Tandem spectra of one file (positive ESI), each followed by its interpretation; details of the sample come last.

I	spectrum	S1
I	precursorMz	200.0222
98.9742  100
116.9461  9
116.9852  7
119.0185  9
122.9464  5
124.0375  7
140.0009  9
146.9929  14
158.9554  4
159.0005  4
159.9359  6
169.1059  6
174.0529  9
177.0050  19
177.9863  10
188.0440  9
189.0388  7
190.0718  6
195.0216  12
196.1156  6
Reads as calcium adduct ion (CaC6H10NO4+). A better scan would help confirm this. Retention time: 273 s.

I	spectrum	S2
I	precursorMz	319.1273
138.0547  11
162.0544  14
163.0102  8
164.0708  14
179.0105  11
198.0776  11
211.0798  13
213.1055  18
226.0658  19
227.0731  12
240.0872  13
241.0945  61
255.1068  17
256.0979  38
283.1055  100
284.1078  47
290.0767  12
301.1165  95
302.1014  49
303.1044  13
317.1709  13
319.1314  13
Losses from the precursor: H2O to 301.1165, 2 H2O to 283.1055. Fragments: 301.1165 C16H17N2O4+, 283.1055 C16H15N2O3+. C16H19N2O5+; most likely C16H18N2O5 as [M+H]+. No structure assigned. Retention time: 274 s.

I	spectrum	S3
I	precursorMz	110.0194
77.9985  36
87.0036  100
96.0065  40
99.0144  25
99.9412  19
Reads as magnesium adduct ion (MgC2H7O2Na+). Retention time: 274 s.

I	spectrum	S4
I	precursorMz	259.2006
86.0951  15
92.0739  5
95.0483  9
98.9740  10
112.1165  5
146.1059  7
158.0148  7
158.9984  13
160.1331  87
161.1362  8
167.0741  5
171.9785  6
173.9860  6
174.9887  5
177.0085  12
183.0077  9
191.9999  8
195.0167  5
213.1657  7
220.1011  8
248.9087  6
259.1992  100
Fragments: 160.1331 C8H18NO2+, 86.0951 C5H12N+. C13H27N2O3+; most likely C13H26N2O3 as [M+H]+. No structure assigned. Retention time: 276 s.

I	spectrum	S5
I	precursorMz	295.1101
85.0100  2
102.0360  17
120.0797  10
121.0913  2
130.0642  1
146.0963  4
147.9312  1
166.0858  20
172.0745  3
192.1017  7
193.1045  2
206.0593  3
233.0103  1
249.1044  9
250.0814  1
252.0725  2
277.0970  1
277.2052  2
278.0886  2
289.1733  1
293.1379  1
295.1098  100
Losses from the precursor: CH2O2 to 249.1044. C14H19N2O3S+; most likely C14H18N2O3S as [M+H]+. No structure assigned. Retention time: 278 s.
Ranked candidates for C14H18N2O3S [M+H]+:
CC1NC(C(=O)NC(Cc2ccccc2)C(=O)O)CS1 (0.20)
not listed (0.80)

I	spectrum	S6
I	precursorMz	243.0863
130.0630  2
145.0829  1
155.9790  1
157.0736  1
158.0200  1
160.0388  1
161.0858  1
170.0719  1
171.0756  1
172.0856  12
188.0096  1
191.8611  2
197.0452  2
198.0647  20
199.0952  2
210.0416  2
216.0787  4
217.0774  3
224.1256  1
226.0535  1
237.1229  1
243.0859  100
Losses from the precursor: CH3NO to 198.0647. [M+H]+ of C12H10N4O2; a weak lead is lumichrome, Cc1cc2nc3[nH]c(=O)[nH]c(=O)c3nc2cc1C or something close to it. Retention time: 280 s.
Ranked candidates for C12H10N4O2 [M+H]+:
lumichrome, Cc1cc2nc3[nH]c(=O)[nH]c(=O)c3nc2cc1C (0.35)
6,7-dimethyl-1H-benzo[g]pteridine-2,4-dione, Cc1ccc2nc3[nH]c(=O)[nH]c(=O)c3nc2c1C (0.05)
Cn1ccc2c(-c3c[nH]c(=O)[nH]c3=O)ccnc21 (0.04)
not listed (0.56)

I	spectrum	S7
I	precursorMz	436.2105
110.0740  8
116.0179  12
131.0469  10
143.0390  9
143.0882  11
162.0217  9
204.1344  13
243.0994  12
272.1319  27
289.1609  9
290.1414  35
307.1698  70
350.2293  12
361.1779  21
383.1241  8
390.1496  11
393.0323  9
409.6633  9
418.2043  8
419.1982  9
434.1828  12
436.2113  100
Losses from the precursor: C2H5NO2 to 361.1779. Tentative composition C18H34N3O7S+. A better scan would help confirm this. Retention time: 282 s.
Ranked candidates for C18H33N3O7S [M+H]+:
CCC(O)CCCCCSCC(NC(=O)CCC(N)C(=O)O)C(=O)NCC(=O)O (in silico) (0.05)
NC(CCC(=O)NC(CSCCCCCCCCO)C(=O)NCC(=O)O)C(=O)O (in silico) (0.04)
Glutamyl-S-(C8H17O)-cysteinylglycine, CCCCCCCC(O)SCC(NC(=O)CCC(N)C(=O)O)C(=O)NCC(=O)O (0.03)
not listed (0.88)

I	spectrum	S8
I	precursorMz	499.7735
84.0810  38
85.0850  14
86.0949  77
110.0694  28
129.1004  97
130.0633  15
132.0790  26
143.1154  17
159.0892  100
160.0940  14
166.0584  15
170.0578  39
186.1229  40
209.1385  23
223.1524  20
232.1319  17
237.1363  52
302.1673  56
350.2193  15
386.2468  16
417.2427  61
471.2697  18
Low-mass fragments fit 86.0949 C5H12N+, 84.0810 C5H10N+. Possible markers: 86.0949 (leucine or isoleucine immonium), 84.0810 (lysine or pipecolate immonium). Retention time: 286 s.

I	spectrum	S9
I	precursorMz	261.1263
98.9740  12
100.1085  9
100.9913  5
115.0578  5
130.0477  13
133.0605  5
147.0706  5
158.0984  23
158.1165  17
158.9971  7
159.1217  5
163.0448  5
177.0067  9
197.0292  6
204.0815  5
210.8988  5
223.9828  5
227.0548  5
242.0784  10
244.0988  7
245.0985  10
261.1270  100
Losses from the precursor: NH3 to 244.0988. Tentative composition C11H21N2O3S+. A better scan would help confirm this. Retention time: 289 s.

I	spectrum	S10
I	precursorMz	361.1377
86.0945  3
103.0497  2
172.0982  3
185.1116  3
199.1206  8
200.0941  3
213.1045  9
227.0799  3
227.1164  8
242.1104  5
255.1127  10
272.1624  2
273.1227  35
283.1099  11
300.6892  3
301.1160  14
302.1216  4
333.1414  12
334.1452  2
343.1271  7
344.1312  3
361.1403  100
Losses from the precursor: H2O to 343.1271, CO to 333.1414, C2H4O2 to 301.1160. Retention time: 289 s.

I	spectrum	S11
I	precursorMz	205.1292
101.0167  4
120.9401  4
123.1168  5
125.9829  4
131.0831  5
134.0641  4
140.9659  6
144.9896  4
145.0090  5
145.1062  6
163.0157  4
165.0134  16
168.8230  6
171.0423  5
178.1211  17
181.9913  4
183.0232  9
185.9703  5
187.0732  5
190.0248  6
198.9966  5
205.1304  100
Tentative composition C10H18N2NaO+. A better scan would help confirm this. Retention time: 293 s.

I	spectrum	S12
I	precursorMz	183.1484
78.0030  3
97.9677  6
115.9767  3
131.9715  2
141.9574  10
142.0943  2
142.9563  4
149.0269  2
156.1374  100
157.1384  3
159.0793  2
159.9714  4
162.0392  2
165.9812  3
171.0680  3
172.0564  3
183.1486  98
Losses from the precursor: HCN to 156.1374. C10H19N2O+; most likely C10H18N2O as [M+H]+. No structure assigned. Retention time: 294 s.

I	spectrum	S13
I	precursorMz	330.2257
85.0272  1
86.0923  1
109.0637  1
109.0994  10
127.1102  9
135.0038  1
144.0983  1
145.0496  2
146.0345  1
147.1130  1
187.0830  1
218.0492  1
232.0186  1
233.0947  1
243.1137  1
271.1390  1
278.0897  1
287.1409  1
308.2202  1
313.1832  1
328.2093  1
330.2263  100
Tentative composition C17H32NO5+. Retention time: 297 s.

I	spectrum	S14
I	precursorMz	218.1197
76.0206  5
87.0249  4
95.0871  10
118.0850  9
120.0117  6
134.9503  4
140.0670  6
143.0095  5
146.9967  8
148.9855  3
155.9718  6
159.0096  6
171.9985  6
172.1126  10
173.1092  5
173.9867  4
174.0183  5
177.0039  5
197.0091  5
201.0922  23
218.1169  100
Losses from the precursor: NH3 to 201.0922, CH2O2 to 172.1126. Low-mass fragments fit 118.0850 C5H12NO2+. Retention time: 297 s.

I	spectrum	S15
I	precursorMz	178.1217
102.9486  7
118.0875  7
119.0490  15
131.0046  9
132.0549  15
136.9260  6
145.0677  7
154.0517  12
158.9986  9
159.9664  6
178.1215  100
Tentative composition C11H16NO+. Retention time: 302 s.

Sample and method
Source: Mus musculus
Mass spectrometer: maXis
Health: autism spectrum disorder model
Title: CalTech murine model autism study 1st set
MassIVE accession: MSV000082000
